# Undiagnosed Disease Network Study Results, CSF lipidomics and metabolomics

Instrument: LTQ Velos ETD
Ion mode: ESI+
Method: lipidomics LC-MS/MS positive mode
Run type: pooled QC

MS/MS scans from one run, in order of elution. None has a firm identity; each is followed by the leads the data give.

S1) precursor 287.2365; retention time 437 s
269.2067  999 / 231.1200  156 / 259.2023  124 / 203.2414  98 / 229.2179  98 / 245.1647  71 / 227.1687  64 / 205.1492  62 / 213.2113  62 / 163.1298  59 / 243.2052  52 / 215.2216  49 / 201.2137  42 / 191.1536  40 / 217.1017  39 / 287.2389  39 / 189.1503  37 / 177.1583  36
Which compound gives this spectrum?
Composition C20H31O+; not identified further. A better scan would help confirm this. Much of the strong signal is not assigned to this ion.

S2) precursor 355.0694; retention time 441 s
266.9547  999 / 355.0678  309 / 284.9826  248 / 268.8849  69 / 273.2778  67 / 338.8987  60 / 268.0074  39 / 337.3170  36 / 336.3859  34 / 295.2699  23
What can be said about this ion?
Reads as siloxane background ion. A better scan would help confirm this.

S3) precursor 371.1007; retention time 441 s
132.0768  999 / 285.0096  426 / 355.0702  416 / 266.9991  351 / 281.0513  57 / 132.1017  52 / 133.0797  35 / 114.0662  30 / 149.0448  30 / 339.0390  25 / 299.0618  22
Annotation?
Reads as siloxane background ion.

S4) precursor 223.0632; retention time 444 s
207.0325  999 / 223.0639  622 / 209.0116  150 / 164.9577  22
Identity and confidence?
Reads as siloxane background ion.

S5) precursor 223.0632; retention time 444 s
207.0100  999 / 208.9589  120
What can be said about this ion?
Reads as siloxane background ion. A better scan would help confirm this.

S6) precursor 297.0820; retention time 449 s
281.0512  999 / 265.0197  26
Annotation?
Reads as siloxane background ion.

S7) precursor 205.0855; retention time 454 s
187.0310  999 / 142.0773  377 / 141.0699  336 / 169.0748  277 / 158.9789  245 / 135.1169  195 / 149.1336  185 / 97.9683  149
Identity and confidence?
Ion formula probably C12H13O3+. A better scan would help confirm this.

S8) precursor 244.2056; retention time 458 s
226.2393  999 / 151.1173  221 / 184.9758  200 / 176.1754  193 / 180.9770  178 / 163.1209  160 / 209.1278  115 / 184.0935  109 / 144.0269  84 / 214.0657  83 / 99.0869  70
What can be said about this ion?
Ion formula probably C17H26N+.

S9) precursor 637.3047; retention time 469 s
581.2432  999 (C29H43O8P2+) / 525.1810  403 (C25H35O8P2+) / 393.0869  180 (C15H23O8P2+) / 582.2468  144 / 637.3065  133 (C33H51O8P2+ (precursor)) / 337.0241  76 (C11H15O8P2+) / 526.1844  52 / 469.1184  46 (C21H27O8P2+)
What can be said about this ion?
Ion formula probably C33H51O8P2+.
Candidates for C33H50O8P2 [M+H]+, with the chance of each: CC(C)(C)c1ccc(OP2(=O)OCC3(CO2)COP(=O)(Oc2ccc(C(C)(C)C)cc2C(C)(C)C)OC3)c(C(C)(C)C)c1 0.47; not listed 0.53

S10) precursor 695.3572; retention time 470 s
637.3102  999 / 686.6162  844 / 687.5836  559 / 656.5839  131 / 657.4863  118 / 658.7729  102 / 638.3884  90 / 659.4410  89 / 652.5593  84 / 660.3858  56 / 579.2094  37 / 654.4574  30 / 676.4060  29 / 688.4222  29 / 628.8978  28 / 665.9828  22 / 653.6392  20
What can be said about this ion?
Ion formula probably C35H57N2O8P2+. Another ion of the same compound would help confirm this. Much of the strong signal is not assigned to this ion.

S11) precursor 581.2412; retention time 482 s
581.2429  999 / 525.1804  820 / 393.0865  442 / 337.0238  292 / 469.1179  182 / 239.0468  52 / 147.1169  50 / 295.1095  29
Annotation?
Mass differences fit C4H8 to 525.1804. Fragments with one fitting formula: 147.1169 C11H15+. Candidate ion formulas, none certain: C29H43O8P2+, score 0.19; C23H42NaO15+, score 0.15. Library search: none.

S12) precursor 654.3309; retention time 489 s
598.2697  999 (C29H46NO8P2+) / 369.1825  907 (C19H30O5P+) / 654.3314  823 (C33H54NO8P2+ (precursor)) / 637.3062  411 (C33H51O8P2+) / 542.2064  332 (C25H38NO8P2+) / 581.2426  296 (C29H43O8P2+) / 313.1193  201 (C15H22O5P+) / 181.0260  164 (C5H10O5P+) / 230.0943  127 (C10H17NO3P+) / 283.1076  92 / 525.1649  52 / 368.1995  52 (C19H31NO4P+) / 282.1263  27 / 338.1875  24 / 596.3347  23 / 295.1091  22 / 566.0102  22 / 103.1258  21
Best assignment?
Ion formula probably C33H54NO8P2+. A better scan would help confirm this.

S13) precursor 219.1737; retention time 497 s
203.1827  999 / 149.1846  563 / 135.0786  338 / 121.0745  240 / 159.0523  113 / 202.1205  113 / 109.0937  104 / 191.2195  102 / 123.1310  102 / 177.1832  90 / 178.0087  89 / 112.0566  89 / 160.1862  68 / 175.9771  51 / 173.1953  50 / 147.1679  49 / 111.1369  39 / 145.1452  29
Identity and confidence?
Ion formula probably C15H23O+. A better scan would help confirm this. Much of the strong signal is not assigned to this ion.

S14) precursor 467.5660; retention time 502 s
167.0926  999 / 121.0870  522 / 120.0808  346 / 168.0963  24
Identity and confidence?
Fragments with one fitting formula: 167.0926 C7H11N4O+, 120.0808 C8H10N+. Formula: undetermined. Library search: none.

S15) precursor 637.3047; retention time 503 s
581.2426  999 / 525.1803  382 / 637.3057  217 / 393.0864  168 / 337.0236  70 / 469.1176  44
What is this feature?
Mass differences fit C4H8 to 581.2426. Candidate ion formulas, none certain: C33H51O8P2+, score 0.35. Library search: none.

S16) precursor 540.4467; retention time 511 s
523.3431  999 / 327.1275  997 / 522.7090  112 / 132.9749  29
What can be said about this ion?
Ion formula probably C28H62NO8+. A better scan would help confirm this. Much of the strong signal is not assigned to this ion.

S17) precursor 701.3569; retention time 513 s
401.2088  999 (C20H34O6P+) / 245.0939  382 (C11H18O4P+) / 241.0627  216 (C11H14O4P+) / 189.0312  143 (C7H10O4P+) / 301.1564  32 / 371.1983  20
What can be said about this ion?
Ion formula probably C35H59O10P2+.

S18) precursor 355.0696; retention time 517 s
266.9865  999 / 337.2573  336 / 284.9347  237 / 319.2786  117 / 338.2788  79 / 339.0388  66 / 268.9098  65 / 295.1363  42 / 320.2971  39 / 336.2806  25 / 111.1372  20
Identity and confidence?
Reads as siloxane background ion. A better scan would help confirm this.

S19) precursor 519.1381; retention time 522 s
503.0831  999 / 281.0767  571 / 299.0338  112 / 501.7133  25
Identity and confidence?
Reads as siloxane background ion. A better scan would help confirm this.

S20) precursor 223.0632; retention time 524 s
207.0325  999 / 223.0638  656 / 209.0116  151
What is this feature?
Reads as siloxane background ion.

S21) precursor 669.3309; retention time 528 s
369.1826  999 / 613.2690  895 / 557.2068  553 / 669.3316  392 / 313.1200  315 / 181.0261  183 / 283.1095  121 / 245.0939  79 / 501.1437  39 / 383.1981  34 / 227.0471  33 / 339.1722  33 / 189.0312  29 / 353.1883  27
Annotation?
Mass differences fit C4H8 to 613.2690. Candidate ion formulas, none certain: C34H55O9P2+, score 0.20. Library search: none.

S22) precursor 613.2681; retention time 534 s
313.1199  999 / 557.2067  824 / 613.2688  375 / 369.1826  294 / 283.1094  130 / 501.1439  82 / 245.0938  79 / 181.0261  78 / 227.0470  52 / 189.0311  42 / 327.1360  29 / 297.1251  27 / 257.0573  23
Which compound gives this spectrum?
Mass differences fit C4H8 to 557.2067. Candidate ion formulas, none certain: C30H47O9P2+, score 0.38. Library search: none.

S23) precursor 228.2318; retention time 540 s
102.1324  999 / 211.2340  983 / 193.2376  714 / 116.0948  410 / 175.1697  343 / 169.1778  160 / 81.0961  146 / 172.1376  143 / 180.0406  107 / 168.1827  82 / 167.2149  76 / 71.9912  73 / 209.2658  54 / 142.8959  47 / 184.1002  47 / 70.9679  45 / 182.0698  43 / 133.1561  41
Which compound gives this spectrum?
Ion formula probably C14H30NO+. A better scan would help confirm this. Much of the strong signal is not assigned to this ion.

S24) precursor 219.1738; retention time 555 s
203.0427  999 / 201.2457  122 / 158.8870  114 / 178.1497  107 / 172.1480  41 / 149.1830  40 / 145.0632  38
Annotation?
Ion formula probably C15H23O+. Much of the strong signal is not assigned to this ion.

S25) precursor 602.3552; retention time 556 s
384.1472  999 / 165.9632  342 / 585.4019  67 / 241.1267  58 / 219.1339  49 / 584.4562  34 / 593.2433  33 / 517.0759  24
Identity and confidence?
Composition C34H49N3NaO5+; not identified further. A better scan would help confirm this.
